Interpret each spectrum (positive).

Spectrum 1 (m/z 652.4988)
171.1378;100 C10H19O2+,
227.2004;95 C14H27O2+,
199.1690;14 C12H23O2+,
228.2038;5,
57.0702;5 C4H9+,
172.1411;4
Interpretation: [M+NH4]+ of C34H66O10; a weak lead is CCCCCCCCCCCC(=O)OCCOCCOCCOCCOCCOCCOCCOC(=O)CCCCCCC or something close to it. Likely class: Fatty Acyls. Retention time: 8.6 min.
Ranked candidates for C34H66O10 [M+NH4]+: 0.53 CCCCCCCCCCCC(=O)OCCOCCOCCOCCOCCOCCOCCOC(=O)CCCCCCC | 0.21 CCCCCCCCCCCC(=O)OCCOCCOCCOCCOCCOCCOCCOC(=O)C(CC)CCCC | 0.26 not listed

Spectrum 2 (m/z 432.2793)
89.0597;100 C4H9O2+ (*CCOCCO),
133.0859;72,
177.1112;17 C8H17O4+ (*CCOCCOCCOCCO),
415.2538;15 C18H39O10+ (loss of NH3),
87.0442;4 C4H7O2+
Interpretation: [M+NH4]+ of C18H38O10, probably Nonaethylene glycol, OCCOCCOCCOCCOCCOCCOCCOCCOCCO. Likely class: Organooxygen compounds. Retention time: 8.7 min.
Ranked candidates for C18H38O10 [M+NH4]+: 0.88 Nonaethylene glycol, OCCOCCOCCOCCOCCOCCOCCOCCOCCO | 0.12 not listed

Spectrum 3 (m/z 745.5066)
745.5072;100 C38H74NaO12+ precursor,
59.0496;12 C3H7O+,
312.2976;10,
89.0598;9 C4H9O2+,
311.2937;9 C20H39O2+,
133.0862;5,
313.3001;4,
87.0440;3 C4H7O2+,
117.0910;3 C6H13O2+,
85.1012;3 C6H13+,
57.0703;3 C4H9+,
71.0858;3 C5H11+,
81.0699;3 C6H9+,
57.0339;2 C3H5O+
Interpretation: Ion formula probably C38H74NaO12+. Retention time: 8.5 min.

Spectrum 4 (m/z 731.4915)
59.0495;100 C3H7O+,
89.0598;46 C4H9O2+,
87.0441;20 C4H7O2+,
117.0909;12 C6H13O2+,
115.0755;12 C6H11O2+,
57.0340;9 C3H5O+,
133.0860;9,
73.0287;7 C3H5O2+,
731.4955;7 C37H72NaO12+ precursor,
85.1008;7 C6H13+,
402.9420;6,
80.0546;6,
255.2294;6,
363.0635;5
Interpretation: [M+Na]+ of C37H72O12; a weak lead is CCCCCCCCCCCCCCCCCC(=O)OCCOCCOCCOCCOCCOCCOCCOCCOCCC(=O)O or something close to it. This ion alone may not settle the call. Retention time: 8.8 min.

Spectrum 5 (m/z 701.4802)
701.4809;100 C36H70NaO11+ precursor,
59.0495;15 C3H7O+,
117.0910;3 C6H13O2+,
173.1541;2 C10H21O2+,
89.0596;2 C4H9O2+,
57.0703;2 C4H9+,
501.3004;2,
81.0313;2 C3H6NaO+,
557.3658;2 C28H54NaO9+,
133.0858;1,
115.1116;1 C7H15O+,
175.1328;1 C9H19O3+,
227.2004;1 C14H27O2+,
233.1756;1 C12H25O4+
Interpretation: Ion formula probably C36H70NaO11+. This ion alone may not settle the call. Retention time: 8.5 min.

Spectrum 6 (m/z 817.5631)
59.0495;100 C3H7O+,
817.5633;81 C42H82NaO13+ precursor,
117.0909;23 C6H13O2+,
57.0340;18 C3H5O+,
89.0599;14 C4H9O2+,
87.0441;12 C4H7O2+,
175.1330;12 C9H19O3+,
115.0753;12 C6H11O2+,
99.0804;10 C6H11O+,
133.0856;9,
447.3448;8 C26H48NaO4+,
233.1745;5 C12H25O4+,
71.0858;4,
184.0735;4
Interpretation: [M+Na]+ of C42H82O13; a weak lead is CCCCCCCCCCCC(=O)OCCOCCOCCOCCOCCOCCOCCOCCOCCOCCOC(=O)CCCCCCCCC or something close to it. A better scan would help confirm this. Retention time: 8.9 min.
Ranked candidates for C42H82O13 [M+Na]+: 0.59 CCCCCCCCCCCC(=O)OCCOCCOCCOCCOCCOCCOCCOCCOCCOCCOC(=O)CCCCCCCCC | 0.41 not listed

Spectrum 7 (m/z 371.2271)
89.0596;100 C4H9O2+ (*CCOCCO),
133.0856;58,
184.8893;21,
147.0649;12 C6H11O4+,
73.0286;12 C3H5O2+,
177.1119;12 C8H17O4+ (*CCOCCOCCOCCO),
111.0440;6 C6H7O2+,
129.0545;5 C6H9O3+,
101.0595;4,
78.0060;3,
87.0442;3,
145.9640;3,
52.9627;3
Interpretation: [M+H]+ of C16H34O9, probably Octaethylene glycol, OCCOCCOCCOCCOCCOCCOCCOCCO. Likely class: Organooxygen compounds. Retention time: 8.8 min.
Ranked candidates for C16H34O9 [M+H]+: 0.88 Octaethylene glycol, OCCOCCOCCOCCOCCOCCOCCOCCO | 0.12 not listed

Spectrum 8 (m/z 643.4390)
643.4396;100 C33H64NaO10+ precursor,
59.0496;13 C3H7O+,
255.2318;4 C16H31O2+,
117.0922;3,
350.9402;3,
89.0597;3 C4H9O2+,
219.1229;3 C10H19O5+,
447.7243;2,
204.1272;2,
133.0999;2,
73.0286;2 C3H5O2+,
56.9616;2
Interpretation: [M+Na]+ of C33H64O10; a weak lead is CCCCCCCCCCCCCCCCCC(=O)OCCOCCOCCOCCOCCOCCOCCC(=O)O or something close to it. This ion alone may not settle the call. Retention time: 8.8 min.

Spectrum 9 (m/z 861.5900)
59.0495;100 C3H7O+,
861.5889;88 C44H86NaO14+ precursor,
89.0597;26 C4H9O2+,
133.0856;24,
87.0442;21 C4H7O2+,
57.0338;18 C3H5O+,
115.0755;9 C6H11O2+,
71.0856;9 C5H11+,
297.2783;8 C19H37O2+,
117.0911;8 C6H13O2+,
105.0701;7 C8H9+,
227.2005;7 C14H27O2+,
200.1723;7,
67.0544;7 C5H7+
Interpretation: Ion formula probably C44H86NaO14+. A better scan would help confirm this. Retention time: 8.8 min.
Ranked candidates for C44H86O14 [M+Na]+: 0.24 CCCCCCCCCCCC(=O)OCCOCCOCCOCCOCCOCCOCCOCCOCCOCCOCCOC(=O)CCCCCCCCC | 0.76 not listed

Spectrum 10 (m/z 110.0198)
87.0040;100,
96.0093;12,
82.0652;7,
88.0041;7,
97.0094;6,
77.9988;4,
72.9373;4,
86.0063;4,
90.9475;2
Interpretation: Likely magnesium adduct ion: MgC2H4N3O+. Retention time: 8.5 min.

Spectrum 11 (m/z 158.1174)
112.1121;100 C7H14N+ (loss of CH2O2),
90.9766;63,
86.0965;55 C5H12N+ (loss of C3H4O2),
158.1176;23 C8H16NO2+ precursor,
102.0550;21 C4H8NO2+ (loss of C4H8),
56.0500;20 C3H6N+,
102.0913;15 C5H12NO+ (loss of C3H4O),
69.0702;13 C5H9+ (loss of C3H7NO2),
142.1225;11,
72.0810;11 C4H10N+ (loss of C4H6O2),
112.0756;9 C6H10NO+ (loss of C2H6O),
98.0964;9 C6H12N+ (loss of C2H4O2),
114.0912;9 C6H12NO+ (loss of C2H4O),
70.0653;8 C4H8N+ (loss of C4H8O2)
Interpretation: Ion C8H16NO2+, likely [M+H]+ of C8H15NO2; structure open. Retention time: 8.7 min.
Ranked candidates for C8H15NO2 [M+H]+: 0.07 2-(ethenylamino)-4-methylpentanoic acid, C=CNC(CC(C)C)C(=O)O | 0.07 2-methyl-4-(2-methylpropyl)-1,3-oxazolidin-5-one, CC(C)CC1NC(C)OC1=O | 0.86 not listed

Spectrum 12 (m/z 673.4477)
673.4503;100 C34H66NaO11+ precursor,
59.0496;17 C3H7O+,
363.1620;15 C14H28NaO9+,
89.0598;10 C4H9O2+,
87.0441;7 C4H7O2+,
133.0857;6,
615.4429;5 C32H64NaO9+ (loss of C2H2O2),
407.1905;4 C18H31O10+,
117.0907;2 C6H13O2+,
73.0287;2 C3H5O2+,
115.0752;2 C6H11O2+,
305.1557;2,
227.2013;2 C14H27O2+,
57.0339;2 C3H5O+
Interpretation: [M+Na]+ of C34H66O11; a weak lead is CCCCCCCCCCCCCCCCCC(=O)OCCOCCOCCOCCOCCOCCOCCOCC(=O)O or something close to it. Retention time: 8.4 min.
Ranked candidates for C34H66O11 [M+Na]+: 0.39 CCCCCCCCCCCCCCCCCC(=O)OCCOCCOCCOCCOCCOCCOCCOCC(=O)O | 0.61 not listed

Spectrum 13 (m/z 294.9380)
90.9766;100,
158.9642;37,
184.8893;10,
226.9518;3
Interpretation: Reads as inorganic or metal-containing ion. Retention time: 8.8 min.

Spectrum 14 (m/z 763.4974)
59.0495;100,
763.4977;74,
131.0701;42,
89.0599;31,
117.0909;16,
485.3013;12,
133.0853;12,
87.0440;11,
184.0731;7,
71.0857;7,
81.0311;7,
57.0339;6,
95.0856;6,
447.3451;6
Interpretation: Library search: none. No formula scored well. Fragments with one fitting formula: 131.0701 C6H11O3+, 117.0909 C6H13O2+, 95.0856 C7H11+, 89.0599 C4H9O2+, 87.0440 C4H7O2+, 71.0857 C5H11+, 59.0495 C3H7O+, 57.0339 C3H5O+. Possible markers: 89.0599 (polyethylene glycol unit). Retention time: 8.5 min.

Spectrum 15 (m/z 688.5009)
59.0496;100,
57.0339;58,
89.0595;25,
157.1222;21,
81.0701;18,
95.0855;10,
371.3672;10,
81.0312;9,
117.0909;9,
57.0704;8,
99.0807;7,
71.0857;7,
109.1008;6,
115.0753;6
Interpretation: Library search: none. Tentative formulas, best first: C37H70NO10+ (89% of fragment height). Fragments with one fitting formula: 157.1222 C9H17O2+, 117.0909 C6H13O2+, 115.0753 C6H11O2+, 109.1008 C8H13+, 99.0807 C6H11O+, 95.0855 C7H11+, 89.0595 C4H9O2+, 81.0701 C6H9+, 71.0857 C5H11+, 59.0496 C3H7O+, 57.0704 C4H9+, 57.0339 C3H5O+. Possible markers: 89.0595 (polyethylene glycol unit). Retention time: 8.9 min.

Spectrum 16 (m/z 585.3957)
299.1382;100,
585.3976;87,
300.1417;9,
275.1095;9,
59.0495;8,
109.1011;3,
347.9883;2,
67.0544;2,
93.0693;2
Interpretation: Ion formula probably C30H58NaO9+. A better scan would help confirm this. Retention time: 8.5 min.

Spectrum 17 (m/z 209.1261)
209.1263;100 C9H18N2NaO2+ precursor,
121.0645;14 C8H9O+ (loss of CH9N2NaO),
164.1071;10,
112.0756;6 C6H10NO+ (loss of C3H8NNaO),
192.1024;4,
150.0907;4 C9H12NO+ (loss of H6NNaO),
84.9600;3,
84.0808;3 C5H10N+,
132.1673;3,
110.0603;3 C6H8NO+ (loss of C3H10NNaO)
Interpretation: Ion C9H18N2NaO2+, likely [M+Na]+ of C9H18N2O2; structure open. This ion alone may not settle the call. Retention time: 8.7 min.

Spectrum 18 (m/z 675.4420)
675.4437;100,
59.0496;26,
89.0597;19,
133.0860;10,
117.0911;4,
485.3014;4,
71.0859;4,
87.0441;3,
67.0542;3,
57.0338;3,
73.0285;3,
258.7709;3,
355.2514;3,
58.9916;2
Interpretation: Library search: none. No formula scored well. Fragments with one fitting formula: 117.0911 C6H13O2+, 89.0597 C4H9O2+, 87.0441 C4H7O2+, 73.0285 C3H5O2+, 71.0859 C5H11+, 67.0542 C5H7+, 59.0496 C3H7O+, 57.0338 C3H5O+. Possible markers: 89.0597 (polyethylene glycol unit). Retention time: 8.5 min.

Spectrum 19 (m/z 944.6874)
199.1691;100 C12H23O2+,
227.2006;94 C14H27O2+,
171.1378;54 C10H19O2+,
255.2317;42 C16H31O2+,
89.0597;8 C4H9O2+,
57.0703;7 C4H9+,
228.2040;5,
200.1723;5,
95.0856;4 C7H11+,
71.0858;4 C5H11+,
133.0862;4,
59.0494;3,
85.1011;3,
87.0440;3
Interpretation: Ion C48H98NO16+, likely [M+NH4]+ of C48H94O16; structure open. Retention time: 8.8 min.
Ranked candidates for C48H94O16 [M+NH4]+: 0.11 CCCCCCCCCCCCCC(=O)OCCOCCOCCOCCOCCOCCOCCOCCOCCOCCOCCOCCOCCOC(=O)CCCCCCC (in silico) | 0.10 CCCCCCCCCCCC(=O)OCCOCCOCCOCCOCCOCCOCCOCCOCCOCCOCCOCCOCCOC(=O)CCCCCCCCC (in silico) | 0.79 not listed

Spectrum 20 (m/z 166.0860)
120.0807;100 C8H10N+ phenylalanine immonium,
84.9597;25,
124.0871;19,
166.0856;13 C9H12NO2+ precursor,
107.0603;11,
125.0706;10,
102.9700;4,
148.0867;3,
83.0602;3,
149.0706;3,
131.0490;2,
142.9663;2,
121.0835;2,
103.0542;2
Interpretation: [M+H]+ of C9H11NO2, probably Phenylalanine, NC(Cc1ccccc1)C(=O)O. Likely class: Carboxylic acids and derivatives. A better scan would help confirm this. Retention time: 8.8 min.
Ranked candidates for C9H11NO2 [M+H]+: 0.81 Phenylalanine, NC(Cc1ccccc1)C(=O)O | 0.19 not listed

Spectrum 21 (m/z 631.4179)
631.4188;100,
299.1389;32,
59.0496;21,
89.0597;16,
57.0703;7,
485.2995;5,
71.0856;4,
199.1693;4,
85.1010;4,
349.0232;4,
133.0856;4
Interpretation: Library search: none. No formula scored well. Fragments with one fitting formula: 89.0597 C4H9O2+, 85.1010 C6H13+, 71.0856 C5H11+, 59.0496 C3H7O+, 57.0703 C4H9+. Possible markers: 89.0597 (polyethylene glycol unit). Retention time: 8.5 min.

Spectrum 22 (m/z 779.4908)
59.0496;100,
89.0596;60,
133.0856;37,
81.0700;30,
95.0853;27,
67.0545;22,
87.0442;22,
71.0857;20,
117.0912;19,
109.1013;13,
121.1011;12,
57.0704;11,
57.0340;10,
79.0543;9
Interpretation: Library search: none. No formula scored well. Fragments with one fitting formula: 121.1011 C9H13+, 117.0912 C6H13O2+, 109.1013 C8H13+, 95.0853 C7H11+, 89.0596 C4H9O2+, 87.0442 C4H7O2+, 81.0700 C6H9+, 79.0543 C6H7+, 71.0857 C5H11+, 67.0545 C5H7+, 59.0496 C3H7O+, 57.0704 C4H9+, 57.0340 C3H5O+. Possible markers: 89.0596 (polyethylene glycol unit). Retention time: 8.6 min.

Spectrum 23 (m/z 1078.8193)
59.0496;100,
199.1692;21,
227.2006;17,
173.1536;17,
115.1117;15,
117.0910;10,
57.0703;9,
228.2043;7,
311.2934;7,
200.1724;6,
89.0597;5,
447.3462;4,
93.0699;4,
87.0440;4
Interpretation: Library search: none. No formula scored well. Fragments with one fitting formula: 173.1536 C10H21O2+, 117.0910 C6H13O2+, 115.1117 C7H15O+, 89.0597 C4H9O2+, 59.0496 C3H7O+, 57.0703 C4H9+. Retention time: 8.6 min.

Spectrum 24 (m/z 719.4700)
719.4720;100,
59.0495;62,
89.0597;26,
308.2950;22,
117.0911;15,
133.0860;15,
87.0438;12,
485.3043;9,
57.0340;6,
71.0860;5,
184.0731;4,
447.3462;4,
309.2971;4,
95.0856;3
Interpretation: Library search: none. No formula scored well. Fragments with one fitting formula: 117.0911 C6H13O2+, 95.0856 C7H11+, 89.0597 C4H9O2+, 87.0438 C4H7O2+, 71.0860 C5H11+, 59.0495 C3H7O+, 57.0340 C3H5O+. Possible markers: 89.0597 (polyethylene glycol unit). Retention time: 8.5 min.

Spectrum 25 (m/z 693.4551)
59.0496;100 C3H7O+,
89.0597;58,
693.4537;40 C37H66NaO10+ precursor,
133.0860;31,
95.0854;28 C7H11+,
117.0908;26 C6H13O2+,
57.0340;25 C3H5O+,
81.0696;21 C6H9+,
87.0439;15 C4H7O2+,
513.3881;12,
67.0546;11 C5H7+,
633.4322;11 C35H62NaO8+ (loss of C2H4O2),
73.0283;10 C3H5O2+,
102.0675;9
Interpretation: Ion formula probably C37H66NaO10+. A better scan would help confirm this. Retention time: 8.7 min.

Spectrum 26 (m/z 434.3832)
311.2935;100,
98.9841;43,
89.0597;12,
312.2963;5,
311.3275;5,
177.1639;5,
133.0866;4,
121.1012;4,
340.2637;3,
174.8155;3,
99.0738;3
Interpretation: The ion is C24H52NO5+. Much of the strong signal is not assigned to this ion. Retention time: 8.7 min.

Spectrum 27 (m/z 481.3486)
481.3495;100 C26H50NaO6+ precursor,
227.2000;13 C14H27O2+,
199.9375;1,
236.7797;1,
473.8855;1,
129.0732;1,
84.0436;1,
81.9622;1,
110.8888;1
Interpretation: Ion C26H50NaO6+, likely [M+Na]+ of C26H50O6; structure open. This ion alone may not settle the call. Retention time: 8.9 min.

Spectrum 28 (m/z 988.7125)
199.1691;100 C12H23O2+,
227.2006;99 C14H27O2+,
171.1379;12 C10H19O2+,
255.2316;9 C16H31O2+,
89.0597;7 C4H9O2+,
200.1730;5,
81.0699;4 C6H9+,
95.0856;4 C7H11+,
57.0703;4 C4H9+,
71.0859;3,
228.2050;3,
87.0440;3,
67.0544;3,
133.0857;3
Interpretation: Ion C50H102NO17+, likely [M+NH4]+ of C50H98O17; structure open. Retention time: 8.7 min.
Ranked candidates for C50H98O17 [M+NH4]+: 0.16 CCCCCCCCCCCC(=O)OCCOCCOCCOCCOCCOCCOCCOCCOCCOCCOCCOCCOCCOCCOC(=O)CCCCCCCCC (in silico) | 0.84 not listed

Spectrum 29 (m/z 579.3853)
579.3857;100 C31H56NaO8+ precursor,
519.3674;53 C31H51O6+ (loss of H5NaO2),
59.0495;46 C3H7O+,
459.3449;36,
81.0701;27 C6H9+,
95.0854;26 C7H11+,
109.1011;22 C8H13+,
57.0703;20 C4H9+,
85.1014;19 C6H13+,
69.0702;19 C5H9+,
67.0544;11 C5H7+,
71.0858;11 C5H11+,
121.1010;11 C9H13+,
83.0854;9 C6H11+
Interpretation: Ion formula probably C31H56NaO8+. Retention time: 8.7 min.

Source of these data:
Organism or sample type: Homo sapiens
Instrument: Q Exactive
Study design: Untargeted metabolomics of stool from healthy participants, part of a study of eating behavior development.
Extract: ethanol-water (9:1)
Method: C18 RP-UHPLC, Q Exactive, positive mode
Clinical group: healthy
Material: stool
Project: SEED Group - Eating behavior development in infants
Keywords: Metabolomics
MassIVE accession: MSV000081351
